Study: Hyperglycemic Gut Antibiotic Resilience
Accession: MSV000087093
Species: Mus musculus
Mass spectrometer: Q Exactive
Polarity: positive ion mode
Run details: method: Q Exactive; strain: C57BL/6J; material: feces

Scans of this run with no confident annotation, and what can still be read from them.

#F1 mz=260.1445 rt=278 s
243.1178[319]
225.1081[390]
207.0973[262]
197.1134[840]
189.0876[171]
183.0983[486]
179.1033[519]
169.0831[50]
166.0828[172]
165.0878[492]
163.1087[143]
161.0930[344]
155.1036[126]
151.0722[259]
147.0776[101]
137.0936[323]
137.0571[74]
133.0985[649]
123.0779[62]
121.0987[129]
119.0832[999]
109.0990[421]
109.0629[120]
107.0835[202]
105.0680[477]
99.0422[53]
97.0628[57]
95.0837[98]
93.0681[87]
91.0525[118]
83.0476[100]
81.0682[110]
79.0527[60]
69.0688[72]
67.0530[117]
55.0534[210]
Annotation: Small ions: 69.0688 C5H9+, 55.0534 C4H7+.

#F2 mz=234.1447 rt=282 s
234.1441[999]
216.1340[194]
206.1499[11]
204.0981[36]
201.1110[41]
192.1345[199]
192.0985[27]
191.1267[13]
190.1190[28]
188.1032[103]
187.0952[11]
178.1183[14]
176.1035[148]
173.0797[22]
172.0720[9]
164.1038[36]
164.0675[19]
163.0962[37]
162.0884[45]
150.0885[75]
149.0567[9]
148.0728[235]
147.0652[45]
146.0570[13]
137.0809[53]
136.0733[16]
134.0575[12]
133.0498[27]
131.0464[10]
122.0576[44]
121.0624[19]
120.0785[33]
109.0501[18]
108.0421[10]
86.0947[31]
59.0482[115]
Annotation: Formula candidates: C9H20N3O4+ (93% of fragment height). Top candidate: [M+H]+ of C9H19N3O4. Assuming C9H20N3O4+: peaks explained: 216.1340 C9H18N3O3+, 206.1499 C8H20N3O3+, 204.0981 C7H14N3O4+, 178.1183 C6H16N3O3+, 173.0797 C8H13O4+, 163.0962 C7H15O4+, 147.0652 C6H11O4+, 137.0809 C5H13O4+, 133.0498 C5H9O4+, 59.0482 C3H7O+.

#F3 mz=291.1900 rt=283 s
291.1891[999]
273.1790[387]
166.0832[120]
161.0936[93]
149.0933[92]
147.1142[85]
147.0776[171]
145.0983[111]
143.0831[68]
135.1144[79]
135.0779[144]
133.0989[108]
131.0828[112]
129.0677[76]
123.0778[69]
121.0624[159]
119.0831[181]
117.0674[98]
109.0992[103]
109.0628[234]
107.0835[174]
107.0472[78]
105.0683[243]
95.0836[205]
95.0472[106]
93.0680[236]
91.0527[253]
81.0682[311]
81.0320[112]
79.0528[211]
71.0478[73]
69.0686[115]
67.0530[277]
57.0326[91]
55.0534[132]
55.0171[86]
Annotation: Mass differences fit H2O to 273.1790. Small ions: 69.0686 C5H9+, 57.0326 C3H5O+, 55.0534 C4H7+, 55.0171 C3H3O+.

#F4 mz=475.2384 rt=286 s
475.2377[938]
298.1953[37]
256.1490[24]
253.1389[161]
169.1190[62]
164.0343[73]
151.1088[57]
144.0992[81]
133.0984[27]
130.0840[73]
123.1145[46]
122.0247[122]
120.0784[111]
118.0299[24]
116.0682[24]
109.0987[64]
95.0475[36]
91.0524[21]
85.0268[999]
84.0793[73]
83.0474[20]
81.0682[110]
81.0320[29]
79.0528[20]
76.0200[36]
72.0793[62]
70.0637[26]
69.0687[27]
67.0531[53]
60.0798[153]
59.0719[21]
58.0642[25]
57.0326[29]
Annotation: Small ions: 84.0793 C5H10N+, 72.0793 C4H10N+, 60.0798 C3H10N+.

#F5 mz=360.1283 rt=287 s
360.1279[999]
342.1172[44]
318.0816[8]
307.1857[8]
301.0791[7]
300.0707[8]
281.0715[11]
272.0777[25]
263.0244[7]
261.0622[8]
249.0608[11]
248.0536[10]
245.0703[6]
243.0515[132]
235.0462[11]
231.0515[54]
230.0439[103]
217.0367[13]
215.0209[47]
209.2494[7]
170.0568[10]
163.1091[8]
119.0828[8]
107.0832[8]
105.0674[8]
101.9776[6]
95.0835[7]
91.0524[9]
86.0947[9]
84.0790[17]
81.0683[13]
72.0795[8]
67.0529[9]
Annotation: Small ions: 72.0795 C4H10N+.

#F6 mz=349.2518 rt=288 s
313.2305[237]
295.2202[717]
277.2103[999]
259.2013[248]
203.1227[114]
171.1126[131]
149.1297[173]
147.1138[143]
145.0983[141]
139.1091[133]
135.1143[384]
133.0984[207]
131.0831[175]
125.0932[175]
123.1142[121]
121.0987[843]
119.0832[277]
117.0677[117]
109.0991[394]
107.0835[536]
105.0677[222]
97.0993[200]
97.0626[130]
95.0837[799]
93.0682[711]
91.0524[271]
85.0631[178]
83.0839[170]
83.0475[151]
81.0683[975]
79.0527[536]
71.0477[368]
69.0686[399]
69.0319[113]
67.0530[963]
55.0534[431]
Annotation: Small ions: 69.0686 C5H9+, 55.0534 C4H7+.

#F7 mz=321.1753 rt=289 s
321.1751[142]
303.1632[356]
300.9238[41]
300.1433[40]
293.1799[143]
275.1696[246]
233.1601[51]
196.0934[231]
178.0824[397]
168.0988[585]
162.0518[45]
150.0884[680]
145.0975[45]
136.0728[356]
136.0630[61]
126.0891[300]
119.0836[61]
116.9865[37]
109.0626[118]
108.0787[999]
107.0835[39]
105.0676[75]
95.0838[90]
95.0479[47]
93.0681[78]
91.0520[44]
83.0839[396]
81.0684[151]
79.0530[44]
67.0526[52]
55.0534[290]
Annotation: Mass differences fit H2O to 303.1632, CO to 293.1799. Small ions: 55.0534 C4H7+.

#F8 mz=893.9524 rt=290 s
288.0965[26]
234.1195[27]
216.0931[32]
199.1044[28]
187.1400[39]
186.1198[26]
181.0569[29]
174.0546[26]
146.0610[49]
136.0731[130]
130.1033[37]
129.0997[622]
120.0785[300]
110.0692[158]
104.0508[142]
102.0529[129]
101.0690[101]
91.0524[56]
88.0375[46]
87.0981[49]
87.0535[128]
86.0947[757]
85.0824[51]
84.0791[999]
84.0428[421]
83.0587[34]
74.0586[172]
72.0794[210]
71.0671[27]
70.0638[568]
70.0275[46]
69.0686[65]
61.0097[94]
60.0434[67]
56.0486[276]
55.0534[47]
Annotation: Small ions: 74.0586 C3H8NO+, 72.0794 C4H10N+, 70.0638 C4H8N+, 69.0686 C5H9+, 60.0434 C2H6NO+, 56.0486 C3H6N+.

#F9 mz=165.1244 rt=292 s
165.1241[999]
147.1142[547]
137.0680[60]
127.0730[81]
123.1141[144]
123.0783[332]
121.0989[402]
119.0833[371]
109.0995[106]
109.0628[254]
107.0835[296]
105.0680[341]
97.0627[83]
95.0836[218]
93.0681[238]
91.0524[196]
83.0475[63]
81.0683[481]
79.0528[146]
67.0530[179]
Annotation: Mass differences fit C2H2O to 123.1141. Formula candidates: C9H18NaO+ (86% of fragment height).

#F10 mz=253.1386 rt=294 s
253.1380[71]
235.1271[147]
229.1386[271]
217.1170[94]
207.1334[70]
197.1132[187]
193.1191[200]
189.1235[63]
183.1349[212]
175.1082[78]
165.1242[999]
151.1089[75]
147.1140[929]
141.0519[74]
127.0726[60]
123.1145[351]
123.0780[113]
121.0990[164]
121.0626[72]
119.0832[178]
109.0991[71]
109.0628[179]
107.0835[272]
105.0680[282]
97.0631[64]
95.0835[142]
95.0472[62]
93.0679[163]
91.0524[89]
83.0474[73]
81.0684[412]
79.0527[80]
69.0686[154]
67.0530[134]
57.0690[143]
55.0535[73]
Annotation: Best ion formula, uncertain: C12H22NaO4+. Confidence 0.60.
Assigned peaks: 55.0535 C4H7+; 57.0690 C4H9+; 67.0530 C5H7+; 69.0686 C5H9+; 79.0527 C6H7+; 81.0684 C6H9+; 83.0474 C3H8NaO+; 95.0472 C4H8NaO+; 109.0628 C5H10NaO+; 121.0626 C6H10NaO+; 123.0780 C6H12NaO+; 127.0726 C5H12NaO2+; 141.0519 C5H10NaO3+; 151.1089 C8H16NaO+; 165.1242 C9H18NaO+; 175.1082 C10H16NaO+; 183.1349 C9H20NaO2+; 189.1235 C11H18NaO+; 193.1191 C10H18NaO2+; 197.1132 C9H18NaO3+; 207.1334 C11H20NaO2+; 253.1380 C12H22NaO4+ precursor

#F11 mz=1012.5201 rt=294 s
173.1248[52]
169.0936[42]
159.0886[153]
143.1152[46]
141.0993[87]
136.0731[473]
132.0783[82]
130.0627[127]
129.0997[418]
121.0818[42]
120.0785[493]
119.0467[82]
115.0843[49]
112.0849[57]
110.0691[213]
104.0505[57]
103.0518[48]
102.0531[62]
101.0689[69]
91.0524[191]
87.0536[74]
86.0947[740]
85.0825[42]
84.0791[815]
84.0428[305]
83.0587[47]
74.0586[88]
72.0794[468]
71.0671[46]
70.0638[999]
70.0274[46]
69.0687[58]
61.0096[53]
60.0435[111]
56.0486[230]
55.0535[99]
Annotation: Small ions: 74.0586 C3H8NO+, 72.0794 C4H10N+, 70.0638 C4H8N+, 69.0687 C5H9+, 60.0435 C2H6NO+, 56.0486 C3H6N+, 55.0535 C4H7+.

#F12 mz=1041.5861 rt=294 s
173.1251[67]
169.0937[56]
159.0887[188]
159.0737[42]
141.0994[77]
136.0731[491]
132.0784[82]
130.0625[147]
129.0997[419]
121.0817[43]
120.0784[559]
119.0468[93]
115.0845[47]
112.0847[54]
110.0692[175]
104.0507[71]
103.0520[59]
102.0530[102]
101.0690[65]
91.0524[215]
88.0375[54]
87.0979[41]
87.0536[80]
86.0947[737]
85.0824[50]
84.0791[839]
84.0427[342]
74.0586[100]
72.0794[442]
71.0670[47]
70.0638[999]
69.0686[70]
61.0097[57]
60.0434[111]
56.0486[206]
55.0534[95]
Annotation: Small ions: 74.0586 C3H8NO+, 72.0794 C4H10N+, 70.0638 C4H8N+, 69.0686 C5H9+, 60.0434 C2H6NO+, 56.0486 C3H6N+, 55.0534 C4H7+.

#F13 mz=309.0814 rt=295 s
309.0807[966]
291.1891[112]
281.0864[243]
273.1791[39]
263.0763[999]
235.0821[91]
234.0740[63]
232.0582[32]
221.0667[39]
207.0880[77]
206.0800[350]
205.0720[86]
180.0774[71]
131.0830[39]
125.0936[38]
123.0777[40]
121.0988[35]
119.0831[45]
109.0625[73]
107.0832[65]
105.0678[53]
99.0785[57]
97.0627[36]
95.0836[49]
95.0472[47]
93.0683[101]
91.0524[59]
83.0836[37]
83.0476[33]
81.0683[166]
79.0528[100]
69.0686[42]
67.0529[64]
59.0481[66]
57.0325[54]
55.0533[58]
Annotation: Small ions: 59.0481 C3H7O+, 57.0325 C3H5O+, 55.0533 C4H7+.

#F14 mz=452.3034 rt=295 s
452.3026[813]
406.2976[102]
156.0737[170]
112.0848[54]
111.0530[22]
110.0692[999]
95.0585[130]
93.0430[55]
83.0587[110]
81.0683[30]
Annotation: Best ion formula, uncertain: C24H40N3O5+. What was isolated is the M+2 isotope of that ion.

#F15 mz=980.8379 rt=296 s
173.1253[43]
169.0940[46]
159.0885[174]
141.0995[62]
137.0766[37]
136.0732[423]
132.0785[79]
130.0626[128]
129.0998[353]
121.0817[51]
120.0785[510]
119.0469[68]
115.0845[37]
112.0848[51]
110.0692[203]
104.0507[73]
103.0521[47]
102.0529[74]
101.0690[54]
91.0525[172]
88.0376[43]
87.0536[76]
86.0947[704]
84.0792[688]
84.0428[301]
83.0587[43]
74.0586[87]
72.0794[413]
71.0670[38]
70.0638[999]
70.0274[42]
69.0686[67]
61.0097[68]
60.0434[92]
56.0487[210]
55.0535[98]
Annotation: Small ions: 74.0586 C3H8NO+, 72.0794 C4H10N+, 70.0638 C4H8N+, 69.0686 C5H9+, 60.0434 C2H6NO+, 56.0487 C3H6N+, 55.0535 C4H7+.

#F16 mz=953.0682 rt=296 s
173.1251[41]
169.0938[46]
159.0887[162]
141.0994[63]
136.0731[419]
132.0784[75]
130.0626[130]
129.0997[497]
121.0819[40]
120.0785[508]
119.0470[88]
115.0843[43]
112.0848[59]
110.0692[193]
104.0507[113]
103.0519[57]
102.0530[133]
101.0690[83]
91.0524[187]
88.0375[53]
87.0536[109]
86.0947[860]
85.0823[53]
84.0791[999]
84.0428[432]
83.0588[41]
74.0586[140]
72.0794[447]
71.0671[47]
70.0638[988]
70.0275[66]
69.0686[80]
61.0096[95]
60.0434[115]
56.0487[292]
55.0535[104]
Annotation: Small ions: 74.0586 C3H8NO+, 72.0794 C4H10N+, 70.0638 C4H8N+, 70.0275 C3H4NO+, 69.0686 C5H9+, 60.0434 C2H6NO+, 56.0487 C3H6N+, 55.0535 C4H7+.
